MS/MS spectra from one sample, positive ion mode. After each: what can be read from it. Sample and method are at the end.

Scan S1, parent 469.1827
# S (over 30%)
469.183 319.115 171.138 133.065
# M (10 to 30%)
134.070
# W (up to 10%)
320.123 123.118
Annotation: Tentative composition C24H30NaO8+. This scan alone may not settle the call. Estimated probability 0.75. It comes off at 4.6 min.
Annotated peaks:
  133.065 = C9H9O+
  171.138 = C10H19O2+
  319.115 = C15H20NaO6+
  469.183 = precursor
Structure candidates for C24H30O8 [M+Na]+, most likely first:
  26% CC=Cc1cc(OC)c(OC(C)C(OC(C)=O)c2cc(OC)c(O)c(OC)c2)c(OC)c1
  74% something else

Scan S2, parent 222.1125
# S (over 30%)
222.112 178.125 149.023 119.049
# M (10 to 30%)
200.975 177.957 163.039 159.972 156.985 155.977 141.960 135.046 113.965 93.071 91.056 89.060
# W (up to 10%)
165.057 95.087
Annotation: Tentative composition C12H16NO3+. It comes off at 4.6 min.

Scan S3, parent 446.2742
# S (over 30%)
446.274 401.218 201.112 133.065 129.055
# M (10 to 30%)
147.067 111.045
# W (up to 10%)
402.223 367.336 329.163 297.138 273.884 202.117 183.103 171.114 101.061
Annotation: Tentative composition C22H40NO8+. Estimated probability 0.72. It comes off at 4.8 min.
Annotated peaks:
  101.061 = C5H9O2+
  111.045 = C6H7O2+
  129.055 = C6H9O3+
  133.065 = C9H9O+
  201.112 = C10H17O4+
  401.218 = C20H33O8+ (C2H7N lost)
  446.274 = precursor

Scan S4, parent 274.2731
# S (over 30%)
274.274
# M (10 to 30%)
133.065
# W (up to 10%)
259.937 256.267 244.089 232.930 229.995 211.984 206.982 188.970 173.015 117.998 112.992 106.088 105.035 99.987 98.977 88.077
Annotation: The ion is C16H36NO2+. It comes off at 4.8 min.

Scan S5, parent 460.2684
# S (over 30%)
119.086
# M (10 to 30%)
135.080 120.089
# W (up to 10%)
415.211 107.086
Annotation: Tentative composition C26H38NO6+. This scan alone may not settle the call. Estimated probability 0.86. It comes off at 4.9 min.
Annotated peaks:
  107.086 = C8H11+
  119.086 = C9H11+
  135.080 = C9H11O+
  415.211 = C24H31O6+ (C2H7N lost)

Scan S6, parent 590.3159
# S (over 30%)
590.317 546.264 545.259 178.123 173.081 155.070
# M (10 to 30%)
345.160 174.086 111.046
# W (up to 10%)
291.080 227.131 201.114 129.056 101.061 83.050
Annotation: Neutral losses: C2H7N to 545.259. Fragments with one fitting formula: 129.056 C6H9O3+. Formula: undetermined. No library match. It comes off at 4.9 min.

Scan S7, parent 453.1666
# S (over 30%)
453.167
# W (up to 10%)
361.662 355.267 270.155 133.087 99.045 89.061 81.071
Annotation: Tentative composition C24H30KO6+. Another ion of the same compound would help confirm this. It comes off at 4.9 min.

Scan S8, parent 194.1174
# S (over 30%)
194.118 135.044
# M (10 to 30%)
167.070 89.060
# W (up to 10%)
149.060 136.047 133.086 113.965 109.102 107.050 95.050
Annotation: Tentative composition C11H16NO2+. Estimated probability 0.87. It comes off at 4.9 min.
Annotated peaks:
  95.050 = C6H7O+ (C5H9NO lost)
  107.050 = C7H7O+ (C4H9NO lost)
  109.102 = C8H13+ (C3H3NO2 lost)
  135.044 = C8H7O2+ (C3H9N lost)
  149.060 = C9H9O2+ (C2H7N lost)
  194.118 = precursor

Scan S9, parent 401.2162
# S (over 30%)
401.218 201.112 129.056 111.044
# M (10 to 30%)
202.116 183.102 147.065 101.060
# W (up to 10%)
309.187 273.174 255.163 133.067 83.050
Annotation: Tentative composition C20H33O8+. Possibly formed in the source. Estimated probability 0.79. It comes off at 4.9 min.
Annotated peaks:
  101.060 = C5H9O2+
  111.044 = C6H7O2+
  147.065 = C6H11O4+
  183.102 = C10H15O3+
  201.112 = C10H17O4+
  401.218 = precursor

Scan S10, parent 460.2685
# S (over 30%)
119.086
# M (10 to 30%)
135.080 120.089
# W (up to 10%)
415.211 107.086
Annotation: Tentative composition C26H38NO6+. This scan alone may not settle the call. Estimated probability 0.86. It comes off at 5.0 min.
Annotated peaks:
  107.086 = C8H11+
  119.086 = C9H11+
  135.080 = C9H11O+
  415.211 = C24H31O6+ (C2H7N lost)

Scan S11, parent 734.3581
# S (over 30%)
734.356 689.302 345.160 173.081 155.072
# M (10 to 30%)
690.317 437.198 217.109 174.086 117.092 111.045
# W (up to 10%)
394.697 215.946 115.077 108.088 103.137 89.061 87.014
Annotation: Neutral losses: C2H7N to 689.302. Fragments with one fitting formula: 111.045 C6H7O2+. Formula: undetermined. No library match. It comes off at 5.0 min.

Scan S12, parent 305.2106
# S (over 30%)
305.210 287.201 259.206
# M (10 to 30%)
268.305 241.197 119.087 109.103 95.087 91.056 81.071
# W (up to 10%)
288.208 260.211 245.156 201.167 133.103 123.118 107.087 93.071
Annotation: Neutral losses: H2O to 287.201, CH2O2 to 259.206. Fragments with one fitting formula: 107.087 C8H11+. Formula: undetermined. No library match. It comes off at 5.0 min.

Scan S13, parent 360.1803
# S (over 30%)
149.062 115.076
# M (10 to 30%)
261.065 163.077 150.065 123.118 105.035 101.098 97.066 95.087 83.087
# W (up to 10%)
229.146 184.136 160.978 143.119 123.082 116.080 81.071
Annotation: Tentative composition C20H26NO5+. This scan alone may not settle the call. It comes off at 5.1 min.

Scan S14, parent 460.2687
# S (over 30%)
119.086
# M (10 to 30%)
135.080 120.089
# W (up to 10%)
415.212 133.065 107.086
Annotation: Tentative composition C26H38NO6+. This scan alone may not settle the call. Estimated probability 0.86. It comes off at 5.1 min.
Annotated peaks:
  107.086 = C8H11+
  119.086 = C9H11+
  133.065 = C9H9O+
  135.080 = C9H11O+
  415.212 = C24H31O6+ (C2H7N lost)

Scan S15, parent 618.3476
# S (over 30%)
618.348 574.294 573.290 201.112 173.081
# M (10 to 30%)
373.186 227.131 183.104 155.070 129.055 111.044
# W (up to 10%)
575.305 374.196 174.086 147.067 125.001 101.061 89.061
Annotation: Tentatively (AA-BD)3 cyclic, O=C1CCCCC(=O)OCCCCOC(=O)CCCCC(=O)OCCCCOC(=O)CCCCC(=O)OCCCCO1 (C30H48O12, [M+NH4]+). This scan alone may not settle the call. Estimated probability 0.68. It comes off at 5.1 min.
Annotated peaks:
  111.044 = C6H7O2+
  129.055 = C6H9O3+
  155.070 = C8H11O3+
  173.081 = C8H13O4+
  183.104 = C13H13N+•
  201.112 = C10H17O4+
  227.131 = C15H17NO+•
  373.186 = C18H29O8+
  374.196 = C18H30O8+•
  573.290 = C28H45O12+ (C2H7N lost)
  575.305 = C28H47O12+ (C2H5N lost)
  618.348 = precursor
Structure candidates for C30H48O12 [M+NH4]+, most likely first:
  68% (AA-BD)3 cyclic, O=C1CCCCC(=O)OCCCCOC(=O)CCCCC(=O)OCCCCOC(=O)CCCCC(=O)OCCCCO1
  32% something else

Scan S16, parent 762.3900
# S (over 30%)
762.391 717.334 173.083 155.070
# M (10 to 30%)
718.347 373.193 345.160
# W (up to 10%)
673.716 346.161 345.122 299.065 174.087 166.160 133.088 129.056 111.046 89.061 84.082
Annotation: Neutral losses: C2H7N to 717.334. Fragments with one fitting formula: 166.160 C11H20N+, 84.082 C5H10N+. Formula: undetermined. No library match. It comes off at 5.1 min.

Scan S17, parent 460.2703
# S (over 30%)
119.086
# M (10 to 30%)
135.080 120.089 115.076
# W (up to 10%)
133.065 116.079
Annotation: Tentative composition C26H38NO6+. This scan alone may not settle the call. Estimated probability 0.75. It comes off at 5.2 min.
Annotated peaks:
  115.076 = C6H11O2+
  119.086 = C9H11+
  133.065 = C9H9O+
  135.080 = C9H11O+

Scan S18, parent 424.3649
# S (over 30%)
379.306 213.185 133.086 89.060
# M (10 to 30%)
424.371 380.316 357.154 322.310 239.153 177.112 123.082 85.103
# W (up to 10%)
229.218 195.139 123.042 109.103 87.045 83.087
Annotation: Tentatively Laureth-5, CCCCCCCCCCCCOCCOCCOCCOCCOCCO or a related isomer (C22H46O6, [M+NH4]+). Likely class: Organooxygen compounds. Estimated probability 0.66. It comes off at 5.3 min.
Annotated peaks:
  87.045 = C4H7O2+
  123.082 = C8H11O+
  195.139 = C12H19O2+
  213.185 = C13H25O2+
  322.310 = C21H40NO+
  379.306 = C20H43O6+ (C2H7N lost)
Structure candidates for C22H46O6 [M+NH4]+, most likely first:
  66% Laureth-5, CCCCCCCCCCCCOCCOCCOCCOCCOCCO
  3% CCCCCCCC(C)CCCOCCOCCOCCOCCOCCO
  3% CCCCCCCCC(C)CCOCCOCCOCCOCCOCCO
  28% something else

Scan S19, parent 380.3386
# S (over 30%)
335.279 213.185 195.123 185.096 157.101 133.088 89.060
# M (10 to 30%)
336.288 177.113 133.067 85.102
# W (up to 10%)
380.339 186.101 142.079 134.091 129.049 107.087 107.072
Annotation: [M+NH4]+ of C20H42O5; probably 3,6,9,12-Tetraoxatetracosan-1-ol, CCCCCCCCCCCCOCCOCCOCCOCCO or a near isomer. Likely class: Organooxygen compounds. Estimated probability 0.73. It comes off at 5.3 min.
Annotated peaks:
  85.102 = C6H13+
  107.087 = C8H11+
  195.123 = C8H19O5+
  335.279 = C18H39O5+ (C2H7N lost)
  380.339 = precursor
Structure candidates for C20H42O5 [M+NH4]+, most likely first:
  73% 3,6,9,12-Tetraoxatetracosan-1-ol, CCCCCCCCCCCCOCCOCCOCCOCCO
  27% something else

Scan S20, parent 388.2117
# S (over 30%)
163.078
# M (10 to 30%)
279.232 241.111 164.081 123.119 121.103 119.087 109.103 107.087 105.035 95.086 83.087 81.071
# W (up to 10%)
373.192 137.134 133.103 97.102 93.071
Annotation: The ion is C22H30NO5+. This scan alone may not settle the call. Some main peaks are unassigned, so the spectrum may be mixed. It comes off at 5.3 min.

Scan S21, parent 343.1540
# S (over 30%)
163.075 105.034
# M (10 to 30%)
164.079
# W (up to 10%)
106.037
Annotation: Tentatively Di(propylene glycol) dibenzoate, CC(COCC(C)OC(=O)c1ccccc1)OC(=O)c1ccccc1 (C20H22O5, [M+H]+). Likely class: Benzene and substituted derivatives. Estimated probability 0.61. It comes off at 5.3 min.
Annotated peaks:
  105.034 = C7H5O+
  163.075 = C10H11O2+
Structure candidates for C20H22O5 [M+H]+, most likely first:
  61% Di(propylene glycol) dibenzoate, CC(COCC(C)OC(=O)c1ccccc1)OC(=O)c1ccccc1
  11% 2-(2-benzoyloxypropoxy)propyl benzoate, CC(COC(=O)c1ccccc1)OCC(C)OC(=O)c1ccccc1
  10% 3-(3-benzoyloxypropoxy)propyl benzoate, O=C(OCCCOCCCOC(=O)c1ccccc1)c1ccccc1
  9% 2-(1-benzoyloxypropan-2-yloxy)propyl benzoate, CC(COC(=O)c1ccccc1)OC(C)COC(=O)c1ccccc1
  9% something else

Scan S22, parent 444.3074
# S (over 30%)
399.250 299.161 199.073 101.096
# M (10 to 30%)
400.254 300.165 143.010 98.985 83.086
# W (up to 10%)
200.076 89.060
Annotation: Likely formula C20H43O7P ([M+NH4]+, ion C20H47NO7P+). Estimated probability 0.85. It comes off at 5.3 min.
Annotated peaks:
  83.086 = C6H11+
  89.060 = C4H9O2+
  98.985 = H4O4P+
  101.096 = C6H13O+
  143.010 = C2H8O5P+
  199.073 = C6H16O5P+
  299.161 = C12H28O6P+
  399.250 = C18H40O7P+ (C2H7N lost)
Structure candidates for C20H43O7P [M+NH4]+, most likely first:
  10% CCCCCCOCCOP(=O)(OCCOCCCC)OCCOCCCC (in silico)
  90% something else

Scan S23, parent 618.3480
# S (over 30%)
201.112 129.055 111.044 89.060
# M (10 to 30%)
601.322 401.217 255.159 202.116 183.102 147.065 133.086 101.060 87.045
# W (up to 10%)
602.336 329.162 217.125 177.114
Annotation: Likely (AA-BD)3 cyclic, O=C1CCCCC(=O)OCCCCOC(=O)CCCCC(=O)OCCCCOC(=O)CCCCC(=O)OCCCCO1 (C30H48O12, [M+NH4]+). Likely class: Carboxylic acids and derivatives. Estimated probability 0.77. It comes off at 5.4 min.
Annotated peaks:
  87.045 = C4H7O2+
  89.060 = C4H9O2+
  101.060 = C5H9O2+
  111.044 = C6H7O2+
  129.055 = C6H9O3+
  133.086 = C6H13O3+
  147.065 = C6H11O4+
  183.102 = C10H15O3+
  201.112 = C10H17O4+
  255.159 = C14H23O4+
  401.217 = C20H33O8+
  601.322 = C30H49O12+ (NH3 lost)
Structure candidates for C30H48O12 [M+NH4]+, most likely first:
  77% (AA-BD)3 cyclic, O=C1CCCCC(=O)OCCCCOC(=O)CCCCC(=O)OCCCCOC(=O)CCCCC(=O)OCCCCO1
  23% something else

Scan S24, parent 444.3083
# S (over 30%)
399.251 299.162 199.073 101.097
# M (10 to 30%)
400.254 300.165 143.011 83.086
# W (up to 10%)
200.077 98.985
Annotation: Likely formula C20H43O7P ([M+NH4]+, ion C20H47NO7P+). Estimated probability 0.85. It comes off at 5.4 min.
Annotated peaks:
  83.086 = C6H11+
  98.985 = H4O4P+
  101.097 = C6H13O+
  143.011 = C2H8O5P+
  199.073 = C6H16O5P+
  299.162 = C12H28O6P+
  399.251 = C18H40O7P+ (C2H7N lost)
Structure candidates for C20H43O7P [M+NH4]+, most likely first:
  10% CCCCCCOCCOP(=O)(OCCOCCCC)OCCOCCCC (in silico)
  90% something else

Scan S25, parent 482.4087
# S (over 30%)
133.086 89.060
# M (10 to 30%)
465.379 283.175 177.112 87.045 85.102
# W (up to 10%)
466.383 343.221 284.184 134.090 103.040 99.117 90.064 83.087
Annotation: Fragments with one fitting formula: 103.040 C4H7O3+, 99.117 C7H15+, 89.060 C4H9O2+, 87.045 C4H7O2+, 85.102 C6H13+. Commonly read as 89.060 (polyethylene glycol unit), though other structures fit. Formula: undetermined. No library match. It comes off at 5.5 min.

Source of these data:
Listed for the study as a whole: Homo sapiens, environmental samples
Mass spectrometer: Orbitrap (Q-Exactive)
Preparation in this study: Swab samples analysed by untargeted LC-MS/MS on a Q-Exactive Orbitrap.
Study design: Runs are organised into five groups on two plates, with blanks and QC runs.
Material: swab
Repository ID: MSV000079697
